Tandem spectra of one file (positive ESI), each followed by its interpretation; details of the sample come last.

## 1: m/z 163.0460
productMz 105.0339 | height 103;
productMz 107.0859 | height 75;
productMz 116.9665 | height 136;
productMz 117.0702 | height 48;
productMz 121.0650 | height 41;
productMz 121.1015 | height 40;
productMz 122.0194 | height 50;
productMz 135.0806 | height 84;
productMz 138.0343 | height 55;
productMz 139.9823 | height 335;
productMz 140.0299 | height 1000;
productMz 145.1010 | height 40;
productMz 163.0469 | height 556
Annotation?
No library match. No formula scored well. It comes off at 3.4 min.

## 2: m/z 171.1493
productMz 55.0550 | height 90 | assignment C4H7+ loss of C5H12N2O;
productMz 57.0707 | height 46 | assignment C4H9+ loss of C5H10N2O;
productMz 69.0705 | height 51 | assignment C5H9+ loss of C4H10N2O;
productMz 72.0450 | height 582 | assignment C3H6NO+ loss of C6H13N;
productMz 83.0498 | height 35 | assignment C5H7O+ loss of C4H12N2;
productMz 83.0861 | height 210 | assignment C6H11+ loss of C3H8N2O;
productMz 88.9531 | height 172;
productMz 89.0714 | height 866 | assignment C3H9N2O+ loss of C6H10;
productMz 93.0703 | height 40 | assignment C7H9+ loss of C2H10N2O;
productMz 97.0080 | height 135;
productMz 97.0288 | height 44;
productMz 97.0652 | height 73 | assignment C6H9O+ loss of C3H10N2;
productMz 106.9635 | height 50;
productMz 107.0859 | height 51 | assignment C8H11+ loss of CH8N2O;
productMz 111.0444 | height 127;
productMz 111.0808 | height 47 | assignment C7H11O+ loss of C2H8N2;
productMz 120.0239 | height 86;
productMz 124.9740 | height 51;
productMz 125.0600 | height 60;
productMz 125.0963 | height 50 | assignment C8H13O+ loss of CH6N2;
productMz 147.9453 | height 52;
productMz 148.0182 | height 242;
productMz 153.0548 | height 38;
productMz 166.0375 | height 37;
productMz 171.1495 | height 1000 | assignment C9H19N2O+ precursor
What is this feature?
Likely formula C9H18N2O ([M+H]+, ion C9H19N2O+). It comes off at 3.1 min.
Ranked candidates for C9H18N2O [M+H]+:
- 34% 3-Cyclohexyl-1,1-dimethylurea, CN(C)C(=O)NC1CCCCC1
- 66% not listed

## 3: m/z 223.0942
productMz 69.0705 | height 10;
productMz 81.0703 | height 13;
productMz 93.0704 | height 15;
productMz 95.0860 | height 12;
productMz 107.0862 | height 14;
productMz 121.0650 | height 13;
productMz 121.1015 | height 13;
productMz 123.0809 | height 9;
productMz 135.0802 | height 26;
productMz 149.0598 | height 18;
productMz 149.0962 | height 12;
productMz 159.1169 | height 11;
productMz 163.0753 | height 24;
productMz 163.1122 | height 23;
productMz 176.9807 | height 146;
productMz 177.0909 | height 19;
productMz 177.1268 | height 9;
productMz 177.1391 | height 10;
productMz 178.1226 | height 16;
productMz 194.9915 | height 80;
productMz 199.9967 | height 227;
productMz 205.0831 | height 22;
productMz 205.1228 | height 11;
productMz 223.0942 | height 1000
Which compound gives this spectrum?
Likely formula C10H16O4 ([M+Na]+, ion C10H16NaO4+). It comes off at 3.1 min.

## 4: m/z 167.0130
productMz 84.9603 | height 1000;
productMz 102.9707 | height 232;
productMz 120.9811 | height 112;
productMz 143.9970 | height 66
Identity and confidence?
Likely inorganic or metal-containing ion. It comes off at 3.3 min.

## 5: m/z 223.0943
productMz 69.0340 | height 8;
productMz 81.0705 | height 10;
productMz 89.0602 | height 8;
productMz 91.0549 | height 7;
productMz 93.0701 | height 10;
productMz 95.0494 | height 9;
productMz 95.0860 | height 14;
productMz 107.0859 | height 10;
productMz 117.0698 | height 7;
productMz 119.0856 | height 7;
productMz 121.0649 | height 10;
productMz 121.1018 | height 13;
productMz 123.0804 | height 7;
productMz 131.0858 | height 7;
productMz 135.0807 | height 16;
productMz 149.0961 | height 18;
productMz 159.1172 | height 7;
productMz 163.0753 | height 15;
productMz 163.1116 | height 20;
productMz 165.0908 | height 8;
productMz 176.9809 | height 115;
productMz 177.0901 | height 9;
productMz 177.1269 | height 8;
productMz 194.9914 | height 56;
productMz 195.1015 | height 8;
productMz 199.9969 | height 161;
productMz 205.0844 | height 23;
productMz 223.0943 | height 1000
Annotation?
Likely formula C10H16O4 ([M+Na]+, ion C10H16NaO4+). It comes off at 3.2 min.

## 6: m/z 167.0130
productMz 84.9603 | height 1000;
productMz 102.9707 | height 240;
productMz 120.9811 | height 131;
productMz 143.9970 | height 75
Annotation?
Likely inorganic or metal-containing ion. It comes off at 3.1 min.

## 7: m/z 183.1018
productMz 71.0498 | height 149 | assignment C4H7O+ loss of C6H8O2;
productMz 72.9378 | height 118;
productMz 81.0705 | height 137 | assignment C6H9+ loss of C4H6O3;
productMz 83.0497 | height 66 | assignment C5H7O+ loss of C5H8O2;
productMz 93.0704 | height 258 | assignment C7H9+ loss of C3H6O3;
productMz 95.0496 | height 61 | assignment C6H7O+ loss of C4H8O2;
productMz 95.0860 | height 290 | assignment C7H11+ loss of C3H4O3;
productMz 97.0652 | height 268 | assignment C6H9O+ loss of C4H6O2;
productMz 99.0445 | height 1000 | assignment C5H7O2+ loss of C5H8O;
productMz 101.0602 | height 58 | assignment C5H9O2+ loss of C5H6O;
productMz 105.0703 | height 79 | assignment C8H9+ loss of C2H6O3;
productMz 109.0653 | height 68 | assignment C7H9O+ loss of C3H6O2;
productMz 109.1016 | height 106 | assignment C8H13+ loss of C2H2O3;
productMz 113.9640 | height 699;
productMz 119.0858 | height 155 | assignment C9H11+ loss of CH2O2 + H2O;
productMz 123.0807 | height 572 | assignment C8H11O+ loss of C2H4O2;
productMz 125.0599 | height 715 | assignment C7H9O2+ loss of C3H6O;
productMz 127.0756 | height 195 | assignment C7H11O2+ loss of C3H4O;
productMz 131.9744 | height 896;
productMz 137.0962 | height 457 | assignment C9H13O+ loss of CH2O2;
productMz 141.0912 | height 135 | assignment C8H13O2+ loss of C2H2O;
productMz 141.9586 | height 79;
productMz 147.0806 | height 181 | assignment C10H11O+ loss of 2 H2O;
productMz 155.1068 | height 271 | assignment C9H15O2+ loss of CO;
productMz 155.9746 | height 56;
productMz 159.9692 | height 374;
productMz 165.0912 | height 567 | assignment C10H13O2+ loss of H2O;
productMz 183.1017 | height 559 | assignment C10H15O3+ precursor
What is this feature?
Likely formula C10H14O3 ([M+H]+, ion C10H15O3+). It comes off at 3.2 min.

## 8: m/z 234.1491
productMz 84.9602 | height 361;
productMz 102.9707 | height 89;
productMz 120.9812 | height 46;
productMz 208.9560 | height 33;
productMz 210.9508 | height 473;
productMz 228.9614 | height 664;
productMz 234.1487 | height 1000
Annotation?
Likely inorganic or metal-containing ion. It comes off at 3.3 min.

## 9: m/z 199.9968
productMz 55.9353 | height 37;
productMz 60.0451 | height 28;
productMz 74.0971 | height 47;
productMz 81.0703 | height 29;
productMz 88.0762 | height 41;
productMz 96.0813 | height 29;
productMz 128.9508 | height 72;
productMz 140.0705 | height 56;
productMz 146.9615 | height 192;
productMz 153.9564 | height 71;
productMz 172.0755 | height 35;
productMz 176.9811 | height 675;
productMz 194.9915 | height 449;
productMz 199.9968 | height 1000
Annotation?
Probably not a sample metabolite as such: iron adduct ion, FeC2H9N4O2Na+. It comes off at 3.3 min.

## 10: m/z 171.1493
productMz 55.0550 | height 83 | assignment C4H7+ loss of C5H12N2O;
productMz 57.0707 | height 43 | assignment C4H9+ loss of C5H10N2O;
productMz 69.0706 | height 48 | assignment C5H9+ loss of C4H10N2O;
productMz 72.0451 | height 573 | assignment C3H6NO+ loss of C6H13N;
productMz 83.0498 | height 48 | assignment C5H7O+ loss of C4H12N2;
productMz 83.0861 | height 217 | assignment C6H11+ loss of C3H8N2O;
productMz 88.9531 | height 200;
productMz 89.0715 | height 876 | assignment C3H9N2O+ loss of C6H10;
productMz 93.0704 | height 44 | assignment C7H9+ loss of C2H10N2O;
productMz 97.0081 | height 168;
productMz 97.0289 | height 511;
productMz 97.0653 | height 78 | assignment C6H9O+ loss of C3H10N2;
productMz 106.9636 | height 54;
productMz 107.0860 | height 52 | assignment C8H11+ loss of CH8N2O;
productMz 111.0444 | height 112;
productMz 111.0808 | height 54 | assignment C7H11O+ loss of C2H8N2;
productMz 120.0240 | height 104;
productMz 124.9740 | height 63;
productMz 125.0600 | height 48;
productMz 125.0963 | height 57 | assignment C8H13O+ loss of CH6N2;
productMz 139.0392 | height 61;
productMz 147.9453 | height 44;
productMz 148.0182 | height 286;
productMz 153.0549 | height 41;
productMz 153.0909 | height 40;
productMz 157.0497 | height 102;
productMz 166.0385 | height 41;
productMz 171.1495 | height 1000 | assignment C9H19N2O+ precursor
Identity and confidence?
Likely formula C9H18N2O ([M+H]+, ion C9H19N2O+). It comes off at 3.3 min.

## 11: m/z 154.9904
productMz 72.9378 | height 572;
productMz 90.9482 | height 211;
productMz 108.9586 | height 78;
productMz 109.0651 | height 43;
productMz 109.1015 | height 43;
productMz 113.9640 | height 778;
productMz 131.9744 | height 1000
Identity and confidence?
Likely inorganic or metal-containing ion. It comes off at 3.1 min.

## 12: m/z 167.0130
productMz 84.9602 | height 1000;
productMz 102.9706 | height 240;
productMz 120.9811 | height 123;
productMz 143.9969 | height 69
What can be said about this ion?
Likely inorganic or metal-containing ion. It comes off at 3.2 min.

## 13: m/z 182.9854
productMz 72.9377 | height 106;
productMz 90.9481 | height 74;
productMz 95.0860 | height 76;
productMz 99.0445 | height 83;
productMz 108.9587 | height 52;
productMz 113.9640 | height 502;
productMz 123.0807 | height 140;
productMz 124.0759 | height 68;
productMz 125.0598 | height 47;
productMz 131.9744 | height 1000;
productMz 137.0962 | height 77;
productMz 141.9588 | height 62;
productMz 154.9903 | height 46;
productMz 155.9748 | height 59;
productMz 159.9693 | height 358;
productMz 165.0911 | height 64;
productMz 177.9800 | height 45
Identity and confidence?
Probably not a sample metabolite as such: iron adduct ion, FeC5H7N2O2+. A better scan would help confirm this. It comes off at 3.1 min.

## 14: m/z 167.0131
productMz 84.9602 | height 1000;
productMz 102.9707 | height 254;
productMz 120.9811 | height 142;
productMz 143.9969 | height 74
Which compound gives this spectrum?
Likely inorganic or metal-containing ion. It comes off at 3.0 min.

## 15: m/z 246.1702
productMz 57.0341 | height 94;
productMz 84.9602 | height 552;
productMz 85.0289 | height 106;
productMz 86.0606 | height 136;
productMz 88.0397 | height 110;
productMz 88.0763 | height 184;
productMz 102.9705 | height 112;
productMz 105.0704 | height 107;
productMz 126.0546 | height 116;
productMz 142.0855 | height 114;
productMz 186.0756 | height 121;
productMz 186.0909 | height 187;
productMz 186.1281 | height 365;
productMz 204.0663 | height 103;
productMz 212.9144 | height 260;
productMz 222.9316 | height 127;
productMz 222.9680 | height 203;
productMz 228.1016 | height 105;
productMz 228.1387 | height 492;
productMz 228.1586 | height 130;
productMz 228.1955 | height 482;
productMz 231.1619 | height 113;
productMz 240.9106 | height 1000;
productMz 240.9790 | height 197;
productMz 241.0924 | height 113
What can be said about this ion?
Ion formula C12H24NO4+; adduct and structure open. A better scan would help confirm this. It comes off at 3.2 min.

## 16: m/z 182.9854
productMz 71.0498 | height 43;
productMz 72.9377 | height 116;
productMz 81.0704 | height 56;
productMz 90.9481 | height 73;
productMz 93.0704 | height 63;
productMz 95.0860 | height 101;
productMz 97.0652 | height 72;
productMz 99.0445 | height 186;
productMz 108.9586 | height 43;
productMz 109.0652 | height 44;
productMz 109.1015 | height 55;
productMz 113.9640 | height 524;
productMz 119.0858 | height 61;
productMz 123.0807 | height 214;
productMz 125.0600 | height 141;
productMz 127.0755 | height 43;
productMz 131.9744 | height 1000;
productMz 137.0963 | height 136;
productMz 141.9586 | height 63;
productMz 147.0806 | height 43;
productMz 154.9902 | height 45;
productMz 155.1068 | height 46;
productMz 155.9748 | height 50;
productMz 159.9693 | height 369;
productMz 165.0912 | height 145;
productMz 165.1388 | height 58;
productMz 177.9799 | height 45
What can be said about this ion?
Probably not a sample metabolite as such: iron adduct ion, FeC5H7N2O2+. A better scan would help confirm this. It comes off at 3.3 min.

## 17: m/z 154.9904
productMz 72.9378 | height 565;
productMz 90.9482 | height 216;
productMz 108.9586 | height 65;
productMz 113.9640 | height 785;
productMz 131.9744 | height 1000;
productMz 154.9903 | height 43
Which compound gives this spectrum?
Likely inorganic or metal-containing ion. It comes off at 3.4 min.

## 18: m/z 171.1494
productMz 55.0550 | height 77 | assignment C4H7+ loss of C5H12N2O;
productMz 69.0705 | height 47 | assignment C5H9+ loss of C4H10N2O;
productMz 72.0451 | height 557 | assignment C3H6NO+ loss of C6H13N;
productMz 83.0498 | height 42 | assignment C5H7O+ loss of C4H12N2;
productMz 83.0861 | height 185 | assignment C6H11+ loss of C3H8N2O;
productMz 88.9531 | height 177;
productMz 89.0714 | height 834 | assignment C3H9N2O+ loss of C6H10;
productMz 97.0080 | height 157;
productMz 97.0288 | height 60;
productMz 97.0653 | height 64 | assignment C6H9O+ loss of C3H10N2;
productMz 106.9635 | height 50;
productMz 107.0858 | height 45 | assignment C8H11+ loss of CH8N2O;
productMz 111.0444 | height 159;
productMz 111.0808 | height 56 | assignment C7H11O+ loss of C2H8N2;
productMz 120.0240 | height 100;
productMz 124.9739 | height 54;
productMz 125.0601 | height 46;
productMz 125.0963 | height 49 | assignment C8H13O+ loss of CH6N2;
productMz 130.0082 | height 39;
productMz 139.0393 | height 36;
productMz 147.9451 | height 36;
productMz 148.0183 | height 258;
productMz 153.0547 | height 36;
productMz 153.0911 | height 39;
productMz 166.0381 | height 36;
productMz 171.1495 | height 1000 | assignment C9H19N2O+ precursor
Which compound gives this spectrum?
Likely formula C9H18N2O ([M+H]+, ion C9H19N2O+). It comes off at 3.2 min.
Ranked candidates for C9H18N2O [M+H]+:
- 34% 3-Cyclohexyl-1,1-dimethylurea, CN(C)C(=O)NC1CCCCC1
- 66% not listed

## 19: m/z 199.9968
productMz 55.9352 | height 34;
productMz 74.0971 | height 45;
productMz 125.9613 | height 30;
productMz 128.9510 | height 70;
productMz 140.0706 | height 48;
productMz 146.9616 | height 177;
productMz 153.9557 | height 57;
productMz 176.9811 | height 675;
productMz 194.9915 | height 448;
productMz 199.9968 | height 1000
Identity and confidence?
Probably not a sample metabolite as such: iron adduct ion, FeC2H9N4O2Na+. It comes off at 3.2 min.

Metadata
Source given for the study: environmental samples
Study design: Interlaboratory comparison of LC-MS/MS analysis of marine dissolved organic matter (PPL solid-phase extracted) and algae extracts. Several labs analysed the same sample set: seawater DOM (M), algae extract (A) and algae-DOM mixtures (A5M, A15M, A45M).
Sample metadata: extract: PPL solid-phase extraction; material: algae extract; method: laboratory 7
Title: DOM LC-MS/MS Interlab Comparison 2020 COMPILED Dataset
